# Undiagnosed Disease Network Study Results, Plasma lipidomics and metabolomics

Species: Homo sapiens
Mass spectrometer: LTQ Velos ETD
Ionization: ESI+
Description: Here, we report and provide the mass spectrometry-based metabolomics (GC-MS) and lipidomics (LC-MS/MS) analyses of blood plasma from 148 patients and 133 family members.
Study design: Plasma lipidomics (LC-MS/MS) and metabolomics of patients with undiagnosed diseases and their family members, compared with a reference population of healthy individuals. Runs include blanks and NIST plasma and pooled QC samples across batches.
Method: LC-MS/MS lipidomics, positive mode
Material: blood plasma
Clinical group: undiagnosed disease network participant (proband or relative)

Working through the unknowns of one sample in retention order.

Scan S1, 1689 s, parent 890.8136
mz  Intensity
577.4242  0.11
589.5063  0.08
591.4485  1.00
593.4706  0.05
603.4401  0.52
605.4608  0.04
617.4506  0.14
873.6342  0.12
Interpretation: Best ion formula, uncertain: C56H108NO6+. A better scan would help confirm this. Some main peaks are unassigned, so the spectrum may be mixed.

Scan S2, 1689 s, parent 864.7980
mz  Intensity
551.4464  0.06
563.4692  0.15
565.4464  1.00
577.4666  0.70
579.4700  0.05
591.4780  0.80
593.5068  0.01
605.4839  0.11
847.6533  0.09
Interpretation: Best ion formula, uncertain: C54H106NO6+. A better scan would help confirm this. Some main peaks are unassigned, so the spectrum may be mixed.

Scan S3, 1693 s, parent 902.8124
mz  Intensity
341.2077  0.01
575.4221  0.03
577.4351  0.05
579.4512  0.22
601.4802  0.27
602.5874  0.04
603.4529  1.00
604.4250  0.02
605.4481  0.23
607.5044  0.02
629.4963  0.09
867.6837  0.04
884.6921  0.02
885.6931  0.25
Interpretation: Best ion formula, uncertain: C57H108NO6+. Some main peaks are unassigned, so the spectrum may be mixed.

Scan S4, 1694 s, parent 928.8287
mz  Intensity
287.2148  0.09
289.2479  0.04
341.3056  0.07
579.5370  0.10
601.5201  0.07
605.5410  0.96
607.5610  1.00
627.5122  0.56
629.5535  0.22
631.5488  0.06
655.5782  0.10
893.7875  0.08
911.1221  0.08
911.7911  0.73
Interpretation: Ion formula C59H110NO6+; adduct and structure open.

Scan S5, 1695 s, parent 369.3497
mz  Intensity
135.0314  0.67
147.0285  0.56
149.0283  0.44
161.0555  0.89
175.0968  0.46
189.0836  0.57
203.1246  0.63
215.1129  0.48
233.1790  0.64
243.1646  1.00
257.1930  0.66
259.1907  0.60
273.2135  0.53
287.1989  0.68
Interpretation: Best ion formula, uncertain: C27H45+. A better scan would help confirm this. Some main peaks are unassigned, so the spectrum may be mixed.

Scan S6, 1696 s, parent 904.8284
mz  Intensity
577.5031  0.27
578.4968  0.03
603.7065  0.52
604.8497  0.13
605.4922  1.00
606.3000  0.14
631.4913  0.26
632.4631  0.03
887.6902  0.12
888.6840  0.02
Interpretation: Best ion formula, uncertain: C57H110NO6+. Some main peaks are unassigned, so the spectrum may be mixed.

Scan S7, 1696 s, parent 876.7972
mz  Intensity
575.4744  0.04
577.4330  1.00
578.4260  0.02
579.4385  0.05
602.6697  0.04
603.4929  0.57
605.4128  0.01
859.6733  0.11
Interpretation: Best ion formula, uncertain: C55H106NO6+. A better scan would help confirm this. Some main peaks are unassigned, so the spectrum may be mixed.

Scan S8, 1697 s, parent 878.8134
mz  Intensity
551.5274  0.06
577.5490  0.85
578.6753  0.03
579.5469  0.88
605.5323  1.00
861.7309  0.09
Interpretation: Ion formula C55H108NO6+; adduct and structure open. A better scan would help confirm this.

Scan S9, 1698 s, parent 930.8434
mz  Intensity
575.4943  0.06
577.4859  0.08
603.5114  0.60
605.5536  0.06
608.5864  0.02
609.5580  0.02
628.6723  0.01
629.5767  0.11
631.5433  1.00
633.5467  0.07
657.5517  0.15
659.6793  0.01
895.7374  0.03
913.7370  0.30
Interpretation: Ion formula C59H112NO6+; adduct and structure open. Some main peaks are unassigned, so the spectrum may be mixed.

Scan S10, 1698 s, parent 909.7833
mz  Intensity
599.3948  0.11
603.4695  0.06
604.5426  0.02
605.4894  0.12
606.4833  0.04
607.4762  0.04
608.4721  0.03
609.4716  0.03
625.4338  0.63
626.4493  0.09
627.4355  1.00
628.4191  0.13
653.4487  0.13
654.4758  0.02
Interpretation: Ion formula C57H106NaO6+; adduct and structure open. A better scan would help confirm this. Some main peaks are unassigned, so the spectrum may be mixed.

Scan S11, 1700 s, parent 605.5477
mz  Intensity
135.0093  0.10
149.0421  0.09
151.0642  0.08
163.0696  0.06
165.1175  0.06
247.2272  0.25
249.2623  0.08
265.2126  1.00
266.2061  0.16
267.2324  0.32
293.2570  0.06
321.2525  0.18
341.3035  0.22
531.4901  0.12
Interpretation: Ion formula C39H73O4+; adduct and structure open. A better scan would help confirm this.

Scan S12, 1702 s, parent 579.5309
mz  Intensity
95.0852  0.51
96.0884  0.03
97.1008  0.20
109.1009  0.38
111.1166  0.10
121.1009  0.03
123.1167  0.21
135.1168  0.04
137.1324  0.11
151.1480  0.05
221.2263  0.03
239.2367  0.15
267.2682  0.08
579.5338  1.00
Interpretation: Best ion formula, uncertain: C37H71O4+.
Fragment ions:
95.0852 = C7H11+
97.1008 = C7H13+
109.1009 = C8H13+
111.1166 = C8H15+
121.1009 = C9H13+
123.1167 = C9H15+
135.1168 = C10H15+
137.1324 = C10H17+
151.1480 = C11H19+
221.2263 = C16H29+
239.2367 = C16H31O+
267.2682 = C18H35O+
579.5338 = C37H71O4+ precursor

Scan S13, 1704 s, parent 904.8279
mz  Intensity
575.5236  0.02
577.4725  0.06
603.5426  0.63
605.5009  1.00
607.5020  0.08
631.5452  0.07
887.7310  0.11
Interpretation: Best ion formula, uncertain: C57H110NO6+.
Fragment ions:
605.5009 = C37H67NO5+•

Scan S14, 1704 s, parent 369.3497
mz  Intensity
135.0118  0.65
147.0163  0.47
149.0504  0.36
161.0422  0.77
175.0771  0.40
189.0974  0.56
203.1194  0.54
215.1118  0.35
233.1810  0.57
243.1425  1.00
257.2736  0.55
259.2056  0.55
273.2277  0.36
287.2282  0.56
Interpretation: Ion formula C27H45+; adduct and structure open. A better scan would help confirm this. Some main peaks are unassigned, so the spectrum may be mixed.

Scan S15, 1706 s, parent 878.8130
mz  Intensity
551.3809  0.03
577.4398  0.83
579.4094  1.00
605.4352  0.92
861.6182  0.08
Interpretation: Best ion formula, uncertain: C55H108NO6+. Some main peaks are unassigned, so the spectrum may be mixed.

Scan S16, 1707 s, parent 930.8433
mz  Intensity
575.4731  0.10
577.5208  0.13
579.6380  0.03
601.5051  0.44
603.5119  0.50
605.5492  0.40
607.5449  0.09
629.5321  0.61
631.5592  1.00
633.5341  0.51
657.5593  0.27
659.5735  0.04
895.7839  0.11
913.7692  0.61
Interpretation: Ion formula C59H112NO6+; adduct and structure open.

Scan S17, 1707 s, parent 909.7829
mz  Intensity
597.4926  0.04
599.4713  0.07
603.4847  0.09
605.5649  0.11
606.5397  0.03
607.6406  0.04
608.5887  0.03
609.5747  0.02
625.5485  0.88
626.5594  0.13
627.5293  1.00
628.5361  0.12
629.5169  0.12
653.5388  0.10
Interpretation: Best ion formula, uncertain: C57H106NaO6+.

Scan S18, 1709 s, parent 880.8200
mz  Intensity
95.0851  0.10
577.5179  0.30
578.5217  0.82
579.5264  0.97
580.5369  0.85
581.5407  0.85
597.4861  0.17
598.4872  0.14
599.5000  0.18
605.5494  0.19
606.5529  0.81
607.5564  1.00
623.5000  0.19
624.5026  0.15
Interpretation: Ion formula C55H108NO6+; adduct and structure open. What was isolated is the M+2 isotope of that ion.

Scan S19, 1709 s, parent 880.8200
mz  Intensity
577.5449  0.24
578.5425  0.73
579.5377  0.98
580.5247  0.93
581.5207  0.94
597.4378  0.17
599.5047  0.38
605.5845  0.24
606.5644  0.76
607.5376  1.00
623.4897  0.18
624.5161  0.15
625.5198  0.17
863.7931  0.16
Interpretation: Ion formula C55H108NO6+; adduct and structure open. What was isolated is the M+2 isotope of that ion.

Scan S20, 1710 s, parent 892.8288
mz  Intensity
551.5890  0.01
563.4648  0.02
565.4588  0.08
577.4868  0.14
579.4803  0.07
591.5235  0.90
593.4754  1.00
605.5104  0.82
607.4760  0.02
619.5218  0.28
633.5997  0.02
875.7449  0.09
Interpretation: Best ion formula, uncertain: C56H110NO6+. Some main peaks are unassigned, so the spectrum may be mixed.

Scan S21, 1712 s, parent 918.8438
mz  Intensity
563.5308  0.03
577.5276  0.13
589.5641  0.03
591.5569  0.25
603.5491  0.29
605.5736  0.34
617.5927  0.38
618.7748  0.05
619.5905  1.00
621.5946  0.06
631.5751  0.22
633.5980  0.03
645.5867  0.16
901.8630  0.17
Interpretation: Best ion formula, uncertain: C58H112NO6+.

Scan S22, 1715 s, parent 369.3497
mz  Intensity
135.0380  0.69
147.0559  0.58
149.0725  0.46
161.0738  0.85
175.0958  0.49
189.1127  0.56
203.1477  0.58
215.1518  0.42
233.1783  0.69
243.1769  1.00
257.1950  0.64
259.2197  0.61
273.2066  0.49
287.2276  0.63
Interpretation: Ion formula C27H45+; adduct and structure open. A better scan would help confirm this. Some main peaks are unassigned, so the spectrum may be mixed.

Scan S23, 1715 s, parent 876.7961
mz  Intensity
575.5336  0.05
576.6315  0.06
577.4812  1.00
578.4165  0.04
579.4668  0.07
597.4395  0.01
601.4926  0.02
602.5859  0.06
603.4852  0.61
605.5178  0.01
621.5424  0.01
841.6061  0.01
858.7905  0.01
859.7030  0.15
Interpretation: Best ion formula, uncertain: C55H106NO6+.
Fragment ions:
577.4812 = C36H65O5+
602.5859 = C40H76NO2+

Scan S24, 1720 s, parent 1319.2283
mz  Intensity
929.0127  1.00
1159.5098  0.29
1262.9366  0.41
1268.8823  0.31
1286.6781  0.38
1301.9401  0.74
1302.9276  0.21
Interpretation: Ion formula C90H160NO4+; adduct and structure open. This ion alone may not settle the call. Some main peaks are unassigned, so the spectrum may be mixed.

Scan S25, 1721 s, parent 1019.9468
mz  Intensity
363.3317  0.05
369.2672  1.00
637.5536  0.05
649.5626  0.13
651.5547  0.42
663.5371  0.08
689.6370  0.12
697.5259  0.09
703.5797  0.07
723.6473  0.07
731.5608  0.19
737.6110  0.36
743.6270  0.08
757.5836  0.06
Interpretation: Best ion formula, uncertain: C72H123O2+. A better scan would help confirm this. Some main peaks are unassigned, so the spectrum may be mixed.

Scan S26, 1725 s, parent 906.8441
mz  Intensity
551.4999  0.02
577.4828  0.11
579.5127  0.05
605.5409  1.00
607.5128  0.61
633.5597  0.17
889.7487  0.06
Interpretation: Best ion formula, uncertain: C57H112NO6+. A better scan would help confirm this.

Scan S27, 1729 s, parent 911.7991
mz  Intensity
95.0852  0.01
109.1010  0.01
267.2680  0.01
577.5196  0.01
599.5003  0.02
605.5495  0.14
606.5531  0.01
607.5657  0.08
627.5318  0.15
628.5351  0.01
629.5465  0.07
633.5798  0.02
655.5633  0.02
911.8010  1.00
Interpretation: Likely formula C57H108O6 ([M+Na]+, ion C57H108NaO6+).
Fragment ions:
95.0852 = C7H11+
109.1010 = C8H13+
267.2680 = C18H35O+
577.5196 = C37H69O4+
599.5003 = C37H68NaO4+
605.5495 = C39H73O4+
607.5657 = C39H75O4+
627.5318 = C39H72NaO4+
655.5633 = C41H76NaO4+
911.8010 = C57H108NaO6+ precursor

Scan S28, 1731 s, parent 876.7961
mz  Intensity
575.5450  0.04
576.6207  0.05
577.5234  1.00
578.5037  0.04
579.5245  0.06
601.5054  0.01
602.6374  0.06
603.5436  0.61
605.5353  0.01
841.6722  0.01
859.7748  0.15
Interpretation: Best ion formula, uncertain: C55H106NO6+. A better scan would help confirm this.

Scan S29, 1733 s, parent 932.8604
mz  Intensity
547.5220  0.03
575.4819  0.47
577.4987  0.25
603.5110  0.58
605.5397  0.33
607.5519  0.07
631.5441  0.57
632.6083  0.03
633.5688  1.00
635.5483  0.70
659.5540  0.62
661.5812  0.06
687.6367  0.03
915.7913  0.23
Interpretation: Ion formula C59H114NO6+; adduct and structure open. Some main peaks are unassigned, so the spectrum may be mixed.
